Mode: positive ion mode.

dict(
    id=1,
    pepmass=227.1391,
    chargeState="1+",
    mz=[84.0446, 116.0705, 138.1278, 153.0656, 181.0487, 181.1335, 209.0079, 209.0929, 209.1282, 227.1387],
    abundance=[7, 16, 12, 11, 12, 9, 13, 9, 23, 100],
    label=["C4H6NO+", "C5H10NO2+", "C9H16N+ (C2H3NO3 lost)", "C7H9N2O2+ (C4H10O lost)", "", "C10H17N2O+ (CH2O2 lost)", "", "", "C11H17N2O2+ (H2O lost)", "C11H19N2O3+ (precursor)"]
)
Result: C11H19N2O3+; most likely C11H18N2O3 as [M+H]+. No structure assigned. (p = 0.84). Observed at 1.6 min.
Candidates for C11H18N2O3 [M+H]+, with the chance of each: 0.04 1-(piperidine-2-carbonyl)pyrrolidine-2-carboxylic acid, O=C(O)C1CCCN1C(=O)C1CCCCN1; 0.03 CCC(C)C1C(=O)N2CCCC2C(=O)N1O; 0.03 cyclo(2-Hydroxy-Pro-Leu), CC(C)CC1NC(=O)C2(O)CCCN2C1=O; 0.90 not listed

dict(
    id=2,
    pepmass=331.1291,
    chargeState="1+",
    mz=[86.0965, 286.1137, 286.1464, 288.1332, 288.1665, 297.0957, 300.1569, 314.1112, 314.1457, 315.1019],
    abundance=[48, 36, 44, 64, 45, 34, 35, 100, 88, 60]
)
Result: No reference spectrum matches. Formula: undetermined. Fragments with one fitting formula: 86.0965 C5H12N+. Observed at 2.1 min.

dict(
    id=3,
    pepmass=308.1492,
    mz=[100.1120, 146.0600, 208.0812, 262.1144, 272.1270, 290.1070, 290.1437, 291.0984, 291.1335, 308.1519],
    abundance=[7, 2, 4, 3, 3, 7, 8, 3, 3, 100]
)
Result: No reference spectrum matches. Formula: undetermined. Losses from the precursor: 2 H2O to 272.1270. Fragments with one fitting formula: 100.1120 C6H14N+. Observed at 2.4 min.

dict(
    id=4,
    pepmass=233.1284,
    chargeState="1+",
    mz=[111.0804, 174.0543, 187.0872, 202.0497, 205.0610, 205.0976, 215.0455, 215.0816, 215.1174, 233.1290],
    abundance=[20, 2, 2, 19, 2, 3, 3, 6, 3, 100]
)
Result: Ion formula C13H17N2O2+; adduct and structure open. A better scan would help confirm this. Observed at 2.6 min.

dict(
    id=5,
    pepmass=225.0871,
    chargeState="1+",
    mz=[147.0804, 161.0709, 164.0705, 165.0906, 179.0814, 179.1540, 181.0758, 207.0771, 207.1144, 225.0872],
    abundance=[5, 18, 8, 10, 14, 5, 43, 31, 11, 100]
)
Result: C10H13N2O4+; most likely C10H12N2O4 as [M+H]+. No structure assigned. Observed at 3.1 min.

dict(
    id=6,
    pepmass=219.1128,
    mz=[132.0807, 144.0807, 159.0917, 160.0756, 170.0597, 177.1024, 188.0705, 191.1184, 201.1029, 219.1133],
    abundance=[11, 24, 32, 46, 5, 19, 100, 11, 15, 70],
    label=["C9H10N+ (C3H5NO2 lost)", "C10H10N+ (C2H5NO2 lost)", "C10H11N2+ (C2H4O2 lost)", "C10H10NO+ (C2H5NO lost)", "C11H8NO+ (CH7NO lost)", "C10H13N2O+ (C2H2O lost)", "C11H10NO2+ (CH5N lost)", "C11H15N2O+ (CO lost)", "C12H13N2O+ (H2O lost)", "C12H15N2O2+ (precursor)"]
)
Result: C12H15N2O2+; most likely C12H14N2O2 as [M+H]+. No structure assigned. A better scan would help confirm this. (p = 0.88). Observed at 4.0 min.

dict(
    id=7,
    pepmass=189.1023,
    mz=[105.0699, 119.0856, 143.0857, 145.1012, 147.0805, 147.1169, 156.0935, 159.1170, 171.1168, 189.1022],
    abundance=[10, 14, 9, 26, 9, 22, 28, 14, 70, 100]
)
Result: Ion formula probably C11H13N2O+. Observed at 4.3 min.

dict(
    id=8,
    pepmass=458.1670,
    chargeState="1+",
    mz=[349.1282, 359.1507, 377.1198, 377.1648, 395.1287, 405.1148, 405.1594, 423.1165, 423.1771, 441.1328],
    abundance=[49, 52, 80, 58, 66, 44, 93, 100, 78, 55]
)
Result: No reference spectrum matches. Formula: undetermined. Observed at 4.4 min.

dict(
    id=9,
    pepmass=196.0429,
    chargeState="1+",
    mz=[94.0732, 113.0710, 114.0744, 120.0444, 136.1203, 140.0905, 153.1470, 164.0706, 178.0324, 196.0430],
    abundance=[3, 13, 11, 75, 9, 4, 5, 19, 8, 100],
    label=["", "", "", "C7H6NO+ (C2H4OS lost)", "", "", "", "C9H10NO2+ (S lost)", "C9H8NOS+ (H2O lost)", "C9H10NO2S+ (precursor)"]
)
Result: Ion formula probably C9H10NO2S+. This spectrum alone may not be enough to confirm it. (p = 0.84). Observed at 5.8 min.

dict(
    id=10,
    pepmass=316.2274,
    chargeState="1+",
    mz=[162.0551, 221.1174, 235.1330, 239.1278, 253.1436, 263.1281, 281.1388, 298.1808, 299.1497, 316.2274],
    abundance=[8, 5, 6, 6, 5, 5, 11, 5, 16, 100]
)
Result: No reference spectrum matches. Formula: undetermined. Observed at 6.2 min.

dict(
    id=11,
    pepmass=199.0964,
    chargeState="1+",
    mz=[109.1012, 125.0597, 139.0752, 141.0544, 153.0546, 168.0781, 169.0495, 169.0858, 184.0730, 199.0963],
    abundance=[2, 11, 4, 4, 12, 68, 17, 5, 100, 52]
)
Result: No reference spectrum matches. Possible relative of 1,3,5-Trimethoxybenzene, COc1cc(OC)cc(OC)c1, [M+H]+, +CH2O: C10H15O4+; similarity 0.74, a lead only. Formula candidates: C10H15O4+ (87% of fragment height). The first would be C10H14O4 as [M+H]+. If C10H15O4+: main product ions: 169.0858 C9H13O3+, 169.0495 C8H9O4+, 153.0546 C8H9O3+, 125.0597 C7H9O2+. Losses from the precursor: C2H6O to 153.0546. Observed at 6.9 min.

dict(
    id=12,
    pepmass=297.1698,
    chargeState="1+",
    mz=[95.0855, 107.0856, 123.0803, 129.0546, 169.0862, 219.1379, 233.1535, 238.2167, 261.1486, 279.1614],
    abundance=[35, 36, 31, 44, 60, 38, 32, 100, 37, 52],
    label=["C7H11+", "C8H11+", "C8H11O+", "C6H9O3+", "C9H13O3+", "C14H19O2+ (C2H6O3 lost)", "C15H21O2+ (CH2O2 + H2O lost)", "", "C16H21O3+ (2 H2O lost)", ""]
)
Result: Ion formula C16H25O5+; adduct and structure open. (p = 0.99). Observed at 7.2 min.

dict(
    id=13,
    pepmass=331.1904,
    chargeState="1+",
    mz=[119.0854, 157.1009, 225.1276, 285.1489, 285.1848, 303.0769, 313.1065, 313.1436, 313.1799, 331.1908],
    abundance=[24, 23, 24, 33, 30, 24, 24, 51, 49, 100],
    label=["C9H11+", "C12H13+", "C16H17O+", "C18H21O3+ (C2H6O lost)", "C19H25O2+ (CH2O2 lost)", "", "", "", "C20H25O3+ (H2O lost)", "C20H27O4+ (precursor)"]
)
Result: Ion formula C20H27O4+; adduct and structure open. (p = 1.00). Observed at 7.3 min.

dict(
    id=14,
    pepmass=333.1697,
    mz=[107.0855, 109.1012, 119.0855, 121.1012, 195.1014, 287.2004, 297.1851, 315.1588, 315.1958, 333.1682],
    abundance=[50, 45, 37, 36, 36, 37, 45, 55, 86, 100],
    label=["C8H11+", "C8H13+", "C9H11+", "", "C11H15O3+", "", "", "C19H23O4+ (H2O lost)", "", "C19H25O5+ (precursor)"]
)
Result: Ion formula C19H25O5+; adduct and structure open. (p = 1.00). Observed at 8.3 min.

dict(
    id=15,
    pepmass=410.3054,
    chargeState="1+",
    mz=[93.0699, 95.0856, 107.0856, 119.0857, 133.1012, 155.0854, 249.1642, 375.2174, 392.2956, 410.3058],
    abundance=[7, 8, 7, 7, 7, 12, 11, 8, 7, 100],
    label=["C7H9+", "C7H11+", "C8H11+", "C9H11+", "C10H13+", "C12H11+", "C19H21+", "", "C27H38NO+ (H2O lost)", "C27H40NO2+ (precursor)"]
)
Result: Ion formula probably C27H40NO2+. A better scan would help confirm this. (p = 0.87). Observed at 9.4 min.

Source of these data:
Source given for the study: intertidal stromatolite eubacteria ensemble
MS platform: Q Exactive
Sample metadata: site: S5; material: pool water (dissolved organic matter); setting: stromatolite barrage pool; method: C18 reverse phase, positive ESI, Q Exactive; extract: methanol (100%)
Project: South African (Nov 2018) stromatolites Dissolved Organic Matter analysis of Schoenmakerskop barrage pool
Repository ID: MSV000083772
